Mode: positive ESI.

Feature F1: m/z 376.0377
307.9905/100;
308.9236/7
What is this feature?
[M+H]+ of C15H16Cl3N3O2; best candidate, uncertain: Prochloraz, CCCN(CCOc1c(Cl)cc(Cl)cc1Cl)C(=O)n1ccnc1. Likely class: Phenol ethers. This scan alone may not settle the call. Estimated probability 0.69. Retention time: 13.9 min. Collision energy 35.
Chance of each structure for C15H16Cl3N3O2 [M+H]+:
Prochloraz, CCCN(CCOc1c(Cl)cc(Cl)cc1Cl)C(=O)n1ccnc1 (0.69)
something else (0.31)

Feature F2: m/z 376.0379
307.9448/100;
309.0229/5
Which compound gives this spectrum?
Composition C15H17Cl3N3O2+; not identified further. This scan alone may not settle the call. Much of the strong signal is not assigned to this ion. Retention time: 14.0 min. Collision energy 35.

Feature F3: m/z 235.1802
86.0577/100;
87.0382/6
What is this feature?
Tentative composition C14H23N2O+. Much of the strong signal is not assigned to this ion. Retention time: 14.0 min. Collision energy 35.

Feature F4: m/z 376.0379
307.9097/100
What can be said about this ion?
Composition C15H17Cl3N3O2+; not identified further. This scan alone may not settle the call. Much of the strong signal is not assigned to this ion. Retention time: 14.0 min. Collision energy 35.

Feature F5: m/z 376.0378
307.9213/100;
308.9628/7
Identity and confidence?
Composition C15H17Cl3N3O2+; not identified further. This scan alone may not settle the call. Much of the strong signal is not assigned to this ion. Retention time: 14.0 min. Collision energy 35.

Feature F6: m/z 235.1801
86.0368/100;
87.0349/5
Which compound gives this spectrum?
Tentative composition C14H23N2O+. Much of the strong signal is not assigned to this ion. Retention time: 14.0 min. Collision energy 35.

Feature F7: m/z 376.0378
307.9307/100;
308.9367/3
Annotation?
Composition C15H17Cl3N3O2+; not identified further. This scan alone may not settle the call. Much of the strong signal is not assigned to this ion. Retention time: 14.0 min. Collision energy 35.

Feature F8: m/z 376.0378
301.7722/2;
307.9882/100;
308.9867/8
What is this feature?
[M+H]+ of C15H16Cl3N3O2; best candidate, uncertain: Prochloraz, CCCN(CCOc1c(Cl)cc(Cl)cc1Cl)C(=O)n1ccnc1. Likely class: Phenol ethers. This scan alone may not settle the call. Estimated probability 0.69. Retention time: 14.1 min. Collision energy 35.
Chance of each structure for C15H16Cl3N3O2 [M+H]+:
Prochloraz, CCCN(CCOc1c(Cl)cc(Cl)cc1Cl)C(=O)n1ccnc1 (0.69)
something else (0.31)

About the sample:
Organism listed for the study: Cucurbita maxima
Instrument: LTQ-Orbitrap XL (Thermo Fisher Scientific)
Sample metadata: treatment: boiled; tissue: fruit; isolate: KDRI2022_SE67_CM0001; organism: Cucurbita maxima
Project: LC-MS analysis of boiled squash
